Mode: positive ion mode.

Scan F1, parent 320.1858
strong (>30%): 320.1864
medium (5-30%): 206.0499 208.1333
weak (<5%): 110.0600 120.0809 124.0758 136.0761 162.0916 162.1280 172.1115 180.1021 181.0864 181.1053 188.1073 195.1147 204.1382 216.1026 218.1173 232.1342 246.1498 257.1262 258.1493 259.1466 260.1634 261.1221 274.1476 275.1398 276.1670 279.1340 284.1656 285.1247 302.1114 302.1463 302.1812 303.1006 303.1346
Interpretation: Ion formula probably C18H26NO4+. tR 2.5 min.

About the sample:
Source given for the study: environmental samples
MS platform: Q Exactive
Preparation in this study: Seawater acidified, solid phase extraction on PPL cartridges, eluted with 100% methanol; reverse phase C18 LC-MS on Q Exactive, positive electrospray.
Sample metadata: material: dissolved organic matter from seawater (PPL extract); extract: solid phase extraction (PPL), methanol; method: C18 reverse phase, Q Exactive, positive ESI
Project: Lab ETNP 2017 and 2018
MassIVE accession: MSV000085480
